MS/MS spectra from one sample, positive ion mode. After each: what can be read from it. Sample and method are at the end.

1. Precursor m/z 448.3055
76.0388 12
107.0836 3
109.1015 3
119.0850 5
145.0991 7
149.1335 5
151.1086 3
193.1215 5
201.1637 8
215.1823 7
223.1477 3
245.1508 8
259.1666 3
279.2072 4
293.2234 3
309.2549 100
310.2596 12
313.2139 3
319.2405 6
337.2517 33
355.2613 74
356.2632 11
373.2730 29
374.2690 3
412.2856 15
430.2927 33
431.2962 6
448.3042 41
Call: Fragments: 430.2927 C26H40NO4+, 373.2730 C24H37O3+, 355.2613 C24H35O2+, 337.2517 C24H33O+. Likely formula C26H41NO5 ([M+H]+, ion C26H42NO5+). Likely class: Steroids and steroid derivatives. Confidence 0.89. RT = 40.1 min.
Structure candidates for C26H41NO5 [M+H]+, most likely first: CC(CCC(=O)NCC(=O)O)C1CCC2C3CCC4CC(O)CCC4(C)C3CC(=O)C12C (in silico) 16%; other 84%

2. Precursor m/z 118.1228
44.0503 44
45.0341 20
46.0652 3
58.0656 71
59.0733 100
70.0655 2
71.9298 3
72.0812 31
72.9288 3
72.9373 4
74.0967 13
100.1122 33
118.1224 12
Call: Assigned ions: 100.1122 C6H14N+, 58.0656 C3H8N+, 44.0503 C2H6N+. Likely N,N-Diethylethanolamine, CCN(CC)CCO (C6H15NO, [M+H]+). Likely class: Organonitrogen compounds. Confidence 0.80. RT = 39.7 min.
Structure candidates for C6H15NO [M+H]+, most likely first: N,N-Diethylethanolamine, CCN(CC)CCO 80%; other 20%

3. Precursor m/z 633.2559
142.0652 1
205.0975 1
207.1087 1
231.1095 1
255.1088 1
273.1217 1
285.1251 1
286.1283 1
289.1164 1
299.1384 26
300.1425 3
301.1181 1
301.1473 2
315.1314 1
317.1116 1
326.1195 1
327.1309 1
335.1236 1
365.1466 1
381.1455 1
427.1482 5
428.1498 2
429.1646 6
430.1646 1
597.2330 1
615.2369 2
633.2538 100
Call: Assigned ions: 429.1646 C22H25N2O7+, 299.1384 C17H19N2O3+. Ion formula probably C33H37N4O9+. Confidence 0.66. RT = 39.6 min

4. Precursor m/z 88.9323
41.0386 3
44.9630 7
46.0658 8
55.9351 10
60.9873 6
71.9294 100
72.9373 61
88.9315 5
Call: Likely inorganic or metal-containing ion. Confidence 0.80. RT = 39.5 min

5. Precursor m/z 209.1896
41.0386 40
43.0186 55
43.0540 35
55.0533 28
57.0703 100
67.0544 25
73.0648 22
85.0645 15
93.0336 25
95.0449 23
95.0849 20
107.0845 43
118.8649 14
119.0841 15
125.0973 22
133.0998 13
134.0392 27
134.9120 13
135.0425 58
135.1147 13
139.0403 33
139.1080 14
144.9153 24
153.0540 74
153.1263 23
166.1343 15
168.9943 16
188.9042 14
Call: Assigned ions: 57.0703 C4H9+, 43.0186 C2H3O+. Likely formula C14H24O ([M+H]+, ion C14H25O+). RT = 40.0 min

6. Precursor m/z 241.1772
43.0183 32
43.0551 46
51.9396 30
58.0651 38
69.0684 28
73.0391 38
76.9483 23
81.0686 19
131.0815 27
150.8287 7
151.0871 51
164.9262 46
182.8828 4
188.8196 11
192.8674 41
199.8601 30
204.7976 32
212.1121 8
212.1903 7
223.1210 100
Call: Ion formula C12H26NaO3+; adduct and structure open. This ion alone may not settle the call. Some main peaks are unassigned, so the spectrum may be mixed. RT = 40.2 min

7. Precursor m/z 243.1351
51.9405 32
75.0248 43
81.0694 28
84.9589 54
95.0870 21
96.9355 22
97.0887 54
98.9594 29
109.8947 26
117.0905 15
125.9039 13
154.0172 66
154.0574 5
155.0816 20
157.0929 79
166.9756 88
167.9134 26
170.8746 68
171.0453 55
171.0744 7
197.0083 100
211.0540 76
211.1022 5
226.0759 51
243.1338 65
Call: Ion formula probably C14H20NaO2+. This scan alone may not settle the call. Some main peaks are unassigned, so the spectrum may be mixed. RT = 39.5 min

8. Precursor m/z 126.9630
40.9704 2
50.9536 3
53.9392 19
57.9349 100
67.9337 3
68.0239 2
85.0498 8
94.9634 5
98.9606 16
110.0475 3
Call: Likely inorganic or metal-containing ion. Confidence 0.80. RT = 40.0 min

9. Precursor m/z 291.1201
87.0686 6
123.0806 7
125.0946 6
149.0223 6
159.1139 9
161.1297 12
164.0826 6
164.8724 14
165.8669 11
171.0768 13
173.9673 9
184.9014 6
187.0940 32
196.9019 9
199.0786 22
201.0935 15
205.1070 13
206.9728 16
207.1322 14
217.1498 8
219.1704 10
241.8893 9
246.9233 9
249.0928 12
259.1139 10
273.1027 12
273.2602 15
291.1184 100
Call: Ion formula probably C14H20NaO5+. RT = 39.7 min

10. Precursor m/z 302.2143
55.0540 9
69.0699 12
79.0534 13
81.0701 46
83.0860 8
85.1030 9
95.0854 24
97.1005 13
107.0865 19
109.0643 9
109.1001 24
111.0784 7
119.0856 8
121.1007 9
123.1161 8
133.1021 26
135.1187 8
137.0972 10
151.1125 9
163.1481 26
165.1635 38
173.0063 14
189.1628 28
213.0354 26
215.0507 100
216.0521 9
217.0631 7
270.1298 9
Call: Ion formula probably C16H32NO2S+. This scan alone may not settle the call. Confidence 0.76. RT = 39.9 min

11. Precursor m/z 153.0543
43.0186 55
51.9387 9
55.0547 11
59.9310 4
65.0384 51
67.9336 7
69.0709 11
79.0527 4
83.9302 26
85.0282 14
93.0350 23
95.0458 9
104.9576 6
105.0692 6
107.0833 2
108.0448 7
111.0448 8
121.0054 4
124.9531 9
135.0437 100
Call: Ion formula probably C8H9O3+. The call may need more than this one scan. Confidence 0.59. RT = 39.8 min.
Structure candidates for C8H8O3 [M+H]+, most likely first: 2',3'-Dihydroxyacetophenone, CC(=O)c1cccc(O)c1O 12%; 3',4'-Dihydroxyacetophenone, CC(=O)c1ccc(O)c(O)c1 5%; other 83%

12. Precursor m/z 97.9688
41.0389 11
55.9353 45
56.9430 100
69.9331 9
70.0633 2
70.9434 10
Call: Likely inorganic or metal-containing ion. Confidence 0.80. RT = 39.2 min

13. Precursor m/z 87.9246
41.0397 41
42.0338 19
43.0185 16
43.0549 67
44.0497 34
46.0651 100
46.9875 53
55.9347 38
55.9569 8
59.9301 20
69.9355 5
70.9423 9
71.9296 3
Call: Neutral losses: CO to 59.9301. RT = 39.2 min

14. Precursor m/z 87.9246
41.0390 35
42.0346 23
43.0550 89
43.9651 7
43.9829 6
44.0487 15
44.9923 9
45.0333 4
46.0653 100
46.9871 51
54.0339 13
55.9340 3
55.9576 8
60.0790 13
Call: Not annotated. RT = 39.9 min

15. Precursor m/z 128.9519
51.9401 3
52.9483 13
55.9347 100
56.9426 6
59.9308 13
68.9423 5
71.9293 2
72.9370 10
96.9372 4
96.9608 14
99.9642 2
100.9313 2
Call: Likely inorganic or metal-containing ion. Confidence 0.80. RT = 39.5 min

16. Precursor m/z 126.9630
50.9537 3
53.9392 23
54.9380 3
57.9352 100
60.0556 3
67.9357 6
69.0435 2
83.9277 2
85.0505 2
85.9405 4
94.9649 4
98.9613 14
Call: Likely inorganic or metal-containing ion. Confidence 0.80. RT = 39.2 min

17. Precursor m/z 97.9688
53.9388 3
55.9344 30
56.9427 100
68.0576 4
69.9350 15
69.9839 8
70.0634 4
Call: Likely inorganic or metal-containing ion. Confidence 0.80. RT = 40.0 min

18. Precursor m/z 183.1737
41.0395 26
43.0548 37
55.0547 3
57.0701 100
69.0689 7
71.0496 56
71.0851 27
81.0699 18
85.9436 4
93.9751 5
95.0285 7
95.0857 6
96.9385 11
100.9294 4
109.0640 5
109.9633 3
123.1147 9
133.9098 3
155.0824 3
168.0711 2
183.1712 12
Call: Main product ions: 71.0851 C5H11+, 71.0496 C4H7O+, 57.0701 C4H9+, 43.0548 C3H7+. Tentatively Dodecanoic acid, CCCCCCCCCCCC(=O)O or a related isomer (C12H24O2, [M+H-H2O]+). Confidence 0.70. RT = 39.5 min.
Structure candidates for C12H24O2 [M+H-H2O]+, most likely first: Dodecanoic acid, CCCCCCCCCCCC(=O)O 70%; Octyl butyrate, CCCCCCCCOC(=O)CCC 6%; Octyl isobutyrate, CCCCCCCCOC(=O)C(C)C 4%; other 20%

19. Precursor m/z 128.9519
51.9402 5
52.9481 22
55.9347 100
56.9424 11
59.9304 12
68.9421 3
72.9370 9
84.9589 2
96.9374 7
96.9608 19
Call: Likely inorganic or metal-containing ion. Confidence 0.80. RT = 40.1 min

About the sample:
Organism or sample type: Homo sapiens
Instrument: 6545 Q-TOF LC/MS
Title: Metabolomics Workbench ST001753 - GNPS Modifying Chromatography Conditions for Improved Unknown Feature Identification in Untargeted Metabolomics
Tags: GNPS
Accession: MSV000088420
